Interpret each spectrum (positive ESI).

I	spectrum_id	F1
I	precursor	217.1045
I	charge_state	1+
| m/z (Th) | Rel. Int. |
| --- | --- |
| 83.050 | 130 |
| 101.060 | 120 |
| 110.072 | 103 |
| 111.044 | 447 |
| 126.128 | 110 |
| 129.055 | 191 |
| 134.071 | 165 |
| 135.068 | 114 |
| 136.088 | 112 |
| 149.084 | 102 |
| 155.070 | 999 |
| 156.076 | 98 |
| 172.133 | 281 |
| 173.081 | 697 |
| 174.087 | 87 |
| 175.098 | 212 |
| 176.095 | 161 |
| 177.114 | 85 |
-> By mass alone: 134.071 C7H8N3+. Retention 569 s.

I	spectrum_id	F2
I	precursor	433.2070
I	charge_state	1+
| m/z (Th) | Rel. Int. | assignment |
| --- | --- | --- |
| 83.050 | 67 | C5H7O+ |
| 83.086 | 18 |  |
| 101.060 | 20 |  |
| 111.044 | 146 | C6H7O2+ |
| 113.060 | 21 |  |
| 127.075 | 43 | C7H11O2+ |
| 129.055 | 44 | C6H9O3+ |
| 155.070 | 999 |  |
| 156.074 | 105 |  |
| 173.081 | 205 | C8H13O4+ |
| 174.084 | 19 |  |
| 199.096 | 18 |  |
| 217.107 | 157 | C10H17O5+ |
| 261.133 | 22 |  |
| 345.154 | 20 |  |
| 389.180 | 86 | C18H29O9+ |
| 390.184 | 20 |  |
| 433.207 | 311 | C20H33O10+ (precursor) |
-> Tentatively 1,4,7,14,17,20-hexaoxacyclohexacosane-8,13,21,26-tetrone, O=C1CCCCC(=O)OCCOCCOC(=O)CCCCC(=O)OCCOCCO1 (C20H32O10, [M+H]+). Likely class: Carboxylic acids and derivatives. Confidence 0.67. Retention 569 s.
Candidates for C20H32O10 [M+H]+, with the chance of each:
1,4,7,14,17,20-hexaoxacyclohexacosane-8,13,21,26-tetrone, O=C1CCCCC(=O)OCCOCCOC(=O)CCCCC(=O)OCCOCCO1 67%
none of these 33%

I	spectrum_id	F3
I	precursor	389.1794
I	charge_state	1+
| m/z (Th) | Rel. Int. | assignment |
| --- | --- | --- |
| 83.050 | 67 | C5H7O+ |
| 101.060 | 32 |  |
| 111.044 | 130 | C6H7O2+ |
| 127.075 | 45 | C7H11O2+ |
| 129.055 | 39 |  |
| 149.023 | 999 | C8H5O3+ |
| 155.070 | 777 |  |
| 156.074 | 73 |  |
| 167.034 | 95 | C8H7O4+ |
| 173.081 | 263 | C8H13O4+ |
| 174.084 | 21 |  |
| 199.097 | 21 |  |
| 217.107 | 133 | C10H17O5+ |
| 218.111 | 20 |  |
| 261.134 | 32 |  |
| 345.131 | 38 |  |
| 345.157 | 29 |  |
| 389.181 | 294 | C18H29O9+ (precursor) |
-> Tentatively 1,4,7,14,17-pentaoxacyclotricosane-8,13,18,23-tetrone, O=C1CCCCC(=O)OCCOC(=O)CCCCC(=O)OCCOCCO1 (C18H28O9, [M+H]+). Confidence 0.65. Retention 569 s.
Candidates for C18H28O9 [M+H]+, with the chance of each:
1,4,7,14,17-pentaoxacyclotricosane-8,13,18,23-tetrone, O=C1CCCCC(=O)OCCOC(=O)CCCCC(=O)OCCOCCO1 65%
none of these 35%

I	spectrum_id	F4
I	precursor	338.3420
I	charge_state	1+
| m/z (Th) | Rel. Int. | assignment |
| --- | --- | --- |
| 81.071 | 12 | C6H9+ |
| 83.086 | 58 | C6H11+ |
| 85.102 | 14 | C6H13+ |
| 87.045 | 16 |  |
| 95.087 | 32 | C7H11+ |
| 97.066 | 13 | C6H9O+ |
| 97.103 | 45 | C7H13+ |
| 109.102 | 14 | C8H13+ |
| 111.118 | 12 | C8H15+ |
| 114.093 | 13 | C6H12NO+ |
| 149.134 | 12 | C11H17+ |
| 155.071 | 21 |  |
| 173.084 | 32 |  |
| 217.107 | 74 |  |
| 293.141 | 31 |  |
| 303.308 | 14 |  |
| 321.318 | 21 | C22H41O+ |
| 338.341 | 999 | C22H44NO+ (precursor) |
-> Ion formula C22H44NO+; adduct and structure open. Confidence 1.00. Retention 570 s.

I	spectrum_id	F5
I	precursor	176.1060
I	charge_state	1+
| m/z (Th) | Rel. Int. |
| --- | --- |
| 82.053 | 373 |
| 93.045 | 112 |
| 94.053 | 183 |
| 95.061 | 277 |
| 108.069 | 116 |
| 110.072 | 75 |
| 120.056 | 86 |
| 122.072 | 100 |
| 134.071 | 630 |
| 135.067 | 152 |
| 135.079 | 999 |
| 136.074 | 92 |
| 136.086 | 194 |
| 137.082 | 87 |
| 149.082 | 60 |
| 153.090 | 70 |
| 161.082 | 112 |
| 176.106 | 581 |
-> By mass alone: 134.071 C7H8N3+, 122.072 C6H8N3+, 120.056 C6H6N3+. Retention 571 s.

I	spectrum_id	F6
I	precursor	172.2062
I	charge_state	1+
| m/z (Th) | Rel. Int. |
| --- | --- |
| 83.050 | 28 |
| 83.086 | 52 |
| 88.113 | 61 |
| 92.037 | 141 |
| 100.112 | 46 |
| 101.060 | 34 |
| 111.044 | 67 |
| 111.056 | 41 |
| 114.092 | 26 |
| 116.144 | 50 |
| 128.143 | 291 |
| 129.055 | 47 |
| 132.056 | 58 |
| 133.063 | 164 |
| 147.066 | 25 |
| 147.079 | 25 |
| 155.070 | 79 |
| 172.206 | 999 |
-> Best ion formula, uncertain: C11H26N+. A better scan would help confirm this. Retention 573 s.

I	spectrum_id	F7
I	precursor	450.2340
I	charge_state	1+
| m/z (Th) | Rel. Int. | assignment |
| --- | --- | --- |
| 83.050 | 43 | C5H7O+ |
| 111.044 | 110 | C6H7O2+ |
| 127.075 | 32 |  |
| 129.055 | 36 |  |
| 155.070 | 999 |  |
| 156.074 | 88 |  |
| 173.081 | 205 | C8H13O4+ |
| 174.084 | 19 |  |
| 199.096 | 25 |  |
| 217.107 | 164 | C10H17O5+ |
| 218.109 | 22 |  |
| 261.132 | 28 |  |
| 345.155 | 22 |  |
| 389.180 | 107 | C18H29O9+ |
| 390.185 | 24 |  |
| 433.207 | 833 | C20H33O10+ |
| 434.210 | 230 |  |
| 435.211 | 34 |  |
-> [M+NH4]+ of C20H32O10, probably 1,4,7,14,17,20-hexaoxacyclohexacosane-8,13,21,26-tetrone, O=C1CCCCC(=O)OCCOCCOC(=O)CCCCC(=O)OCCOCCO1. Likely class: Carboxylic acids and derivatives. Confidence 0.74. Retention 573 s.
Candidates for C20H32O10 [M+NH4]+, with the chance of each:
1,4,7,14,17,20-hexaoxacyclohexacosane-8,13,21,26-tetrone, O=C1CCCCC(=O)OCCOCCOC(=O)CCCCC(=O)OCCOCCO1 74%
none of these 26%

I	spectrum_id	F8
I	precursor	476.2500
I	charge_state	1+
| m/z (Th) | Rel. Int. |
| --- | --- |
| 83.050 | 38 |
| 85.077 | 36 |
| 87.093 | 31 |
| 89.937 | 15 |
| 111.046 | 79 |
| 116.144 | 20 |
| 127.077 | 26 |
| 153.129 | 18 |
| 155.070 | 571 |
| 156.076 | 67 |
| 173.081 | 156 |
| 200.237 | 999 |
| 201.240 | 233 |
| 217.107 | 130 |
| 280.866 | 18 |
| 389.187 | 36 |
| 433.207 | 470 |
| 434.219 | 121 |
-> By mass alone: 111.046 C6H7O2+. Ranked ion formulas (unconfirmed): C22H38NO10+ (72% of fragment height). Retention 574 s.

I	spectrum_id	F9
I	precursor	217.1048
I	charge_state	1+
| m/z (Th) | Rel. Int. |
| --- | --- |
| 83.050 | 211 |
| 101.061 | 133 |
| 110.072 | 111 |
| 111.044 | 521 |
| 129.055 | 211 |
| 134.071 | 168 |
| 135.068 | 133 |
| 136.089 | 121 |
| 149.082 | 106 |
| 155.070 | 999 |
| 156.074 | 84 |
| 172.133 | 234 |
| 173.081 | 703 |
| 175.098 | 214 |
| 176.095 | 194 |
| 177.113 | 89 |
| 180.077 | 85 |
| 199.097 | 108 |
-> By mass alone: 134.071 C7H8N3+. Retention 574 s.

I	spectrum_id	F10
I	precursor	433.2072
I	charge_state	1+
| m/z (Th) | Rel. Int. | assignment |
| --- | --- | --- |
| 83.050 | 72 | C5H7O+ |
| 101.060 | 21 |  |
| 111.044 | 145 | C6H7O2+ |
| 113.060 | 21 |  |
| 127.075 | 44 | C7H11O2+ |
| 129.055 | 47 | C6H9O3+ |
| 155.070 | 999 |  |
| 156.074 | 100 |  |
| 173.081 | 208 | C8H13O4+ |
| 174.084 | 21 |  |
| 199.097 | 20 |  |
| 217.107 | 151 | C10H17O5+ |
| 218.110 | 19 |  |
| 261.133 | 22 |  |
| 345.154 | 18 |  |
| 389.180 | 79 | C18H29O9+ |
| 390.183 | 20 |  |
| 433.207 | 314 | C20H33O10+ (precursor) |
-> Tentatively 1,4,7,14,17,20-hexaoxacyclohexacosane-8,13,21,26-tetrone, O=C1CCCCC(=O)OCCOCCOC(=O)CCCCC(=O)OCCOCCO1 (C20H32O10, [M+H]+). Likely class: Carboxylic acids and derivatives. Confidence 0.67. Retention 575 s.
Candidates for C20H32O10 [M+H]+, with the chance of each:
1,4,7,14,17,20-hexaoxacyclohexacosane-8,13,21,26-tetrone, O=C1CCCCC(=O)OCCOCCOC(=O)CCCCC(=O)OCCOCCO1 67%
none of these 33%

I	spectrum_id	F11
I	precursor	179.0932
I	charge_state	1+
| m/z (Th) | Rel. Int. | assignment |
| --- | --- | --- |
| 95.061 | 255 | C5H7N2+ |
| 96.056 | 73 | C4H6N3+ |
| 97.076 | 123 | C5H9N2+ |
| 109.076 | 49 | C6H9N2+ |
| 110.072 | 128 | C5H8N3+ |
| 111.092 | 67 | C6H11N2+ |
| 112.087 | 93 | C5H10N3+ |
| 116.972 | 43 |  |
| 120.056 | 72 | C6H6N3+ |
| 122.071 | 73 | C6H8N3+ |
| 136.087 | 143 | C7H10N3+ |
| 137.082 | 999 | C6H9N4+ |
| 138.086 | 75 |  |
| 138.103 | 156 |  |
| 139.098 | 114 |  |
| 161.082 | 58 | C8H9N4+ |
| 162.102 | 58 |  |
| 179.093 | 188 | C8H11N4O+ (precursor) |
-> Likely formula C8H10N4O ([M+H]+, ion C8H11N4O+). Confidence 0.83. Retention 575 s.

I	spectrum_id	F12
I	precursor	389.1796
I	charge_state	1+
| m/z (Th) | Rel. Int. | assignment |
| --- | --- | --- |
| 83.050 | 85 | C5H7O+ |
| 83.086 | 30 |  |
| 101.060 | 29 |  |
| 111.044 | 163 | C6H7O2+ |
| 127.075 | 54 | C7H11O2+ |
| 129.054 | 55 | C6H9O3+ |
| 149.023 | 999 | C8H5O3+ |
| 155.070 | 893 |  |
| 156.073 | 74 |  |
| 167.034 | 90 | C8H7O4+ |
| 173.081 | 289 | C8H13O4+ |
| 174.084 | 25 |  |
| 199.097 | 20 |  |
| 217.107 | 126 | C10H17O5+ |
| 261.133 | 31 |  |
| 345.132 | 47 |  |
| 345.162 | 15 |  |
| 389.180 | 318 | C18H29O9+ (precursor) |
-> Tentatively 1,4,7,14,17-pentaoxacyclotricosane-8,13,18,23-tetrone, O=C1CCCCC(=O)OCCOC(=O)CCCCC(=O)OCCOCCO1 (C18H28O9, [M+H]+). Confidence 0.65. Retention 575 s.
Candidates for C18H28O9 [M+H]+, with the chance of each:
1,4,7,14,17-pentaoxacyclotricosane-8,13,18,23-tetrone, O=C1CCCCC(=O)OCCOC(=O)CCCCC(=O)OCCOCCO1 65%
none of these 35%

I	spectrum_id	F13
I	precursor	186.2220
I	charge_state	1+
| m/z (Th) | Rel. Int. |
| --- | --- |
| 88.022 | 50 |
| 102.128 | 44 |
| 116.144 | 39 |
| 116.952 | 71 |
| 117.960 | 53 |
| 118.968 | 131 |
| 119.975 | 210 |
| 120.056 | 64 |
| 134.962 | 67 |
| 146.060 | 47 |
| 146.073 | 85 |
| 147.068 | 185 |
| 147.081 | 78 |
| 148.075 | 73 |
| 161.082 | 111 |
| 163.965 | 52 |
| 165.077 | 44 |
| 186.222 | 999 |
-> Best ion formula, uncertain: C12H28N+. May be an in-source fragment. Retention 576 s.

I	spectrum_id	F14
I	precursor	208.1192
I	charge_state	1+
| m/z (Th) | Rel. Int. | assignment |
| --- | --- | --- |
| 97.077 | 722 | C5H9N2+ |
| 98.072 | 477 | C4H8N3+ |
| 103.076 | 674 |  |
| 109.076 | 566 | C6H9N2+ |
| 110.072 | 698 | C5H8N3+ |
| 111.092 | 692 | C6H11N2+ |
| 112.088 | 400 | C5H10N3+ |
| 117.961 | 391 |  |
| 122.071 | 613 | C6H8N3+ |
| 124.087 | 572 | C6H10N3+ |
| 137.082 | 507 | C6H9N4+ |
| 138.104 | 497 | C7H12N3+ |
| 150.102 | 608 | C8H12N3+ |
| 163.098 | 999 | C8H11N4+ |
| 164.082 | 402 | C8H10N3O+ |
| 165.113 | 535 | C8H13N4+ |
| 166.109 | 804 | C7H12N5+ |
| 208.120 | 667 | C9H14N5O+ (precursor) |
-> Best ion formula, uncertain: C9H14N5O+. This ion alone may not settle the call. Confidence 0.89. Retention 576 s.

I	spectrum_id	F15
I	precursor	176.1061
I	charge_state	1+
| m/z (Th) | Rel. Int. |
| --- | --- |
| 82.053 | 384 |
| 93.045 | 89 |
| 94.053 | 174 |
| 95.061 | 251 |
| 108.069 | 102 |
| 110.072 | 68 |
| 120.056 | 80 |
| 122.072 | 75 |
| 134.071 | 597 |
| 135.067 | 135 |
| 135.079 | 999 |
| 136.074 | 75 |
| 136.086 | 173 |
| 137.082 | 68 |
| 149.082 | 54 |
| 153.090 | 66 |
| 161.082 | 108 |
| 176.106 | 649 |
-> By mass alone: 134.071 C7H8N3+, 122.072 C6H8N3+, 120.056 C6H6N3+. Retention 577 s.

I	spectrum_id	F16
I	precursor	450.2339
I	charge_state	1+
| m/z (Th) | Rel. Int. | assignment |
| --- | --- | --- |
| 83.050 | 51 | C5H7O+ |
| 111.044 | 125 | C6H7O2+ |
| 127.076 | 37 |  |
| 129.055 | 34 |  |
| 155.070 | 999 |  |
| 156.074 | 111 |  |
| 173.081 | 241 | C8H13O4+ |
| 174.084 | 18 |  |
| 199.097 | 26 |  |
| 217.107 | 164 | C10H17O5+ |
| 218.110 | 21 |  |
| 261.134 | 28 |  |
| 345.154 | 25 |  |
| 389.180 | 106 | C18H29O9+ |
| 390.184 | 29 |  |
| 433.207 | 792 | C20H33O10+ |
| 434.210 | 240 |  |
| 435.212 | 34 |  |
-> [M+NH4]+ of C20H32O10, probably 1,4,7,14,17,20-hexaoxacyclohexacosane-8,13,21,26-tetrone, O=C1CCCCC(=O)OCCOCCOC(=O)CCCCC(=O)OCCOCCO1. Likely class: Carboxylic acids and derivatives. Confidence 0.74. Retention 579 s.
Candidates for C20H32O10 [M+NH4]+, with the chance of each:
1,4,7,14,17,20-hexaoxacyclohexacosane-8,13,21,26-tetrone, O=C1CCCCC(=O)OCCOCCOC(=O)CCCCC(=O)OCCOCCO1 74%
none of these 26%

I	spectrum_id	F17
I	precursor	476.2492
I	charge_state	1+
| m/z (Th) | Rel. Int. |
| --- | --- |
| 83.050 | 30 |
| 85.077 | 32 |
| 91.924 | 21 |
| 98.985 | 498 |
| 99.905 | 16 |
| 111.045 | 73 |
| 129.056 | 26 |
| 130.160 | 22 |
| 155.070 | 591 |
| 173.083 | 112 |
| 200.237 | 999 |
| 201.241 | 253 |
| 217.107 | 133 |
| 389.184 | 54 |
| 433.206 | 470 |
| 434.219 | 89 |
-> By mass alone: 111.045 C6H7O2+. Ranked ion formulas (unconfirmed): C20H39NNaO10+ (79% of fragment height). Retention 580 s.

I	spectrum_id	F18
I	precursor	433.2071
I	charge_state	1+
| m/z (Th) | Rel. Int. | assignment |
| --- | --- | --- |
| 83.050 | 77 | C5H7O+ |
| 98.985 | 162 |  |
| 101.060 | 22 |  |
| 111.044 | 156 | C6H7O2+ |
| 113.060 | 24 |  |
| 127.075 | 55 | C7H11O2+ |
| 129.055 | 45 | C6H9O3+ |
| 155.070 | 999 |  |
| 156.074 | 103 |  |
| 173.081 | 220 | C8H13O4+ |
| 174.084 | 23 |  |
| 199.097 | 19 |  |
| 217.107 | 144 | C10H17O5+ |
| 218.110 | 20 |  |
| 261.133 | 19 |  |
| 345.154 | 18 |  |
| 389.180 | 65 | C18H29O9+ |
| 433.207 | 260 | C20H33O10+ (precursor) |
-> Tentatively 1,4,7,14,17,20-hexaoxacyclohexacosane-8,13,21,26-tetrone, O=C1CCCCC(=O)OCCOCCOC(=O)CCCCC(=O)OCCOCCO1 (C20H32O10, [M+H]+). Likely class: Carboxylic acids and derivatives. Confidence 0.67. Retention 580 s.
Candidates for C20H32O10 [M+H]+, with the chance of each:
1,4,7,14,17,20-hexaoxacyclohexacosane-8,13,21,26-tetrone, O=C1CCCCC(=O)OCCOCCOC(=O)CCCCC(=O)OCCOCCO1 67%
none of these 33%

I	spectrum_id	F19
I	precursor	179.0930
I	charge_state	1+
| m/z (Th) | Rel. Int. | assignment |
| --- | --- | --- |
| 95.061 | 286 | C5H7N2+ |
| 96.056 | 77 | C4H6N3+ |
| 97.076 | 146 | C5H9N2+ |
| 109.076 | 71 | C6H9N2+ |
| 110.072 | 162 | C5H8N3+ |
| 111.092 | 91 | C6H11N2+ |
| 112.087 | 116 | C5H10N3+ |
| 120.056 | 74 | C6H6N3+ |
| 122.072 | 101 | C6H8N3+ |
| 136.087 | 177 | C7H10N3+ |
| 137.082 | 999 | C6H9N4+ |
| 137.106 | 65 |  |
| 138.086 | 66 |  |
| 138.102 | 203 |  |
| 139.098 | 136 |  |
| 161.082 | 62 | C8H9N4+ |
| 162.103 | 71 |  |
| 179.093 | 196 | C8H11N4O+ (precursor) |
-> Likely formula C8H10N4O ([M+H]+, ion C8H11N4O+). Confidence 0.83. Retention 580 s.

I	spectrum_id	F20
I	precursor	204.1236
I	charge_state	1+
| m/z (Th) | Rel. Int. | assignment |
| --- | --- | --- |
| 81.045 | 265 | C4H5N2+ |
| 95.061 | 296 | C5H7N2+ |
| 97.076 | 243 | C5H9N2+ |
| 109.076 | 218 | C6H9N2+ |
| 110.072 | 271 | C5H8N3+ |
| 121.076 | 224 | C7H9N2+ |
| 122.072 | 694 | C6H8N3+ |
| 124.087 | 308 | C6H10N3+ |
| 136.087 | 354 | C7H10N3+ |
| 137.084 | 228 | C6H9N4+ |
| 148.087 | 206 | C8H10N3+ |
| 161.082 | 336 | C8H9N4+ |
| 162.105 | 274 |  |
| 163.098 | 999 | C8H11N4+ |
| 164.095 | 533 | C7H10N5+ |
| 164.107 | 242 | C8H12N4+• |
| 187.098 | 251 | C10H11N4+ |
| 204.124 | 950 | C10H14N5+ (precursor) |
-> Ion formula C10H14N5+; adduct and structure open. A better scan would help confirm this. Confidence 0.94. Retention 580 s.

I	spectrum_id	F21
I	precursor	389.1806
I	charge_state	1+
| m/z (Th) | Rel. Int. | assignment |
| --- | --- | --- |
| 83.050 | 86 | C5H7O+ |
| 101.060 | 30 |  |
| 111.044 | 149 | C6H7O2+ |
| 113.060 | 28 |  |
| 127.075 | 66 | C7H11O2+ |
| 129.055 | 46 | C6H9O3+ |
| 149.023 | 999 | C8H5O3+ |
| 155.070 | 999 |  |
| 156.073 | 111 |  |
| 167.034 | 106 | C8H7O4+ |
| 173.081 | 298 | C8H13O4+ |
| 174.084 | 31 |  |
| 217.107 | 197 |  |
| 218.110 | 25 |  |
| 261.132 | 40 |  |
| 345.130 | 34 |  |
| 345.158 | 24 |  |
| 389.180 | 432 | C18H29O9+ (precursor) |
-> Tentatively 1,4,7,14,17-pentaoxacyclotricosane-8,13,18,23-tetrone, O=C1CCCCC(=O)OCCOC(=O)CCCCC(=O)OCCOCCO1 (C18H28O9, [M+H]+). Confidence 0.65. Retention 581 s.
Candidates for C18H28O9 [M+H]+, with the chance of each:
1,4,7,14,17-pentaoxacyclotricosane-8,13,18,23-tetrone, O=C1CCCCC(=O)OCCOC(=O)CCCCC(=O)OCCOCCO1 65%
none of these 35%

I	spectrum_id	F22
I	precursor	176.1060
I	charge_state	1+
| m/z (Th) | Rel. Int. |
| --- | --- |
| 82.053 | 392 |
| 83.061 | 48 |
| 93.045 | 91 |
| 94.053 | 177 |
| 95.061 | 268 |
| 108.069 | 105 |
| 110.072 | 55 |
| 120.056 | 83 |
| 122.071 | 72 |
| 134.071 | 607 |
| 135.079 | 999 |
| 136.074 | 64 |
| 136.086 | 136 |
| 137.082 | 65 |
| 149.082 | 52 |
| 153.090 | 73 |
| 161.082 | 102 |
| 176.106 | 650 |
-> By mass alone: 134.071 C7H8N3+, 122.071 C6H8N3+, 120.056 C6H6N3+. Retention 583 s.

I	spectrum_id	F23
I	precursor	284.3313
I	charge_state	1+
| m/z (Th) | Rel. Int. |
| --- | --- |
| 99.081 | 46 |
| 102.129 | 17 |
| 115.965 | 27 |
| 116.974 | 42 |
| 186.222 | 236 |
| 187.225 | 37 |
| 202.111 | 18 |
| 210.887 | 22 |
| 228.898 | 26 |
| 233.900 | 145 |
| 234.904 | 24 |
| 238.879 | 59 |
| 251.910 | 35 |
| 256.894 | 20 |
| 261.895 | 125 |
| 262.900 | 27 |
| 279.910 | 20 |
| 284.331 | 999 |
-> Best ion formula, uncertain: C19H42N+. A better scan would help confirm this. Retention 583 s.

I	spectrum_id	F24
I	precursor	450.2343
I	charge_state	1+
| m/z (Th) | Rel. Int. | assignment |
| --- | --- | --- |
| 83.050 | 49 | C5H7O+ |
| 111.044 | 130 | C6H7O2+ |
| 127.076 | 33 |  |
| 129.055 | 34 |  |
| 155.070 | 999 |  |
| 156.074 | 101 |  |
| 173.081 | 223 | C8H13O4+ |
| 174.084 | 27 |  |
| 199.096 | 23 |  |
| 217.107 | 165 | C10H17O5+ |
| 218.110 | 24 |  |
| 261.133 | 25 |  |
| 345.154 | 23 |  |
| 389.181 | 98 | C18H29O9+ |
| 390.184 | 27 |  |
| 433.207 | 724 | C20H33O10+ |
| 434.210 | 230 |  |
| 435.213 | 29 |  |
-> [M+NH4]+ of C20H32O10, probably 1,4,7,14,17,20-hexaoxacyclohexacosane-8,13,21,26-tetrone, O=C1CCCCC(=O)OCCOCCOC(=O)CCCCC(=O)OCCOCCO1. Likely class: Carboxylic acids and derivatives. Confidence 0.74. Retention 585 s.
Candidates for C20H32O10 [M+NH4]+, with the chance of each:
1,4,7,14,17,20-hexaoxacyclohexacosane-8,13,21,26-tetrone, O=C1CCCCC(=O)OCCOCCOC(=O)CCCCC(=O)OCCOCCO1 74%
none of these 26%

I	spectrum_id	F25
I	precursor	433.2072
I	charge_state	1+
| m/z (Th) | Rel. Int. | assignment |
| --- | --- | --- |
| 83.050 | 71 | C5H7O+ |
| 98.985 | 74 |  |
| 101.060 | 21 |  |
| 111.044 | 149 | C6H7O2+ |
| 113.060 | 24 |  |
| 127.075 | 45 | C7H11O2+ |
| 129.055 | 42 | C6H9O3+ |
| 155.070 | 999 |  |
| 156.074 | 105 |  |
| 173.081 | 213 | C8H13O4+ |
| 174.084 | 22 |  |
| 199.096 | 20 |  |
| 217.107 | 153 | C10H17O5+ |
| 261.133 | 21 |  |
| 345.154 | 22 |  |
| 389.180 | 78 | C18H29O9+ |
| 390.183 | 22 |  |
| 433.207 | 298 | C20H33O10+ (precursor) |
-> Tentatively 1,4,7,14,17,20-hexaoxacyclohexacosane-8,13,21,26-tetrone, O=C1CCCCC(=O)OCCOCCOC(=O)CCCCC(=O)OCCOCCO1 (C20H32O10, [M+H]+). Likely class: Carboxylic acids and derivatives. Confidence 0.67. Retention 586 s.
Candidates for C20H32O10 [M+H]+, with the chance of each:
1,4,7,14,17,20-hexaoxacyclohexacosane-8,13,21,26-tetrone, O=C1CCCCC(=O)OCCOCCOC(=O)CCCCC(=O)OCCOCCO1 67%
none of these 33%

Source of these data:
Acquired on: Q Exactive
Preparation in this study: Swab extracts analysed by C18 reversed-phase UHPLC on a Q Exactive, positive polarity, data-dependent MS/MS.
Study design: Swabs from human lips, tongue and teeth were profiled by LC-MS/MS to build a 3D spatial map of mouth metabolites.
Method: C18 RP-UHPLC, Q Exactive, positive mode
Run type: standard
Project: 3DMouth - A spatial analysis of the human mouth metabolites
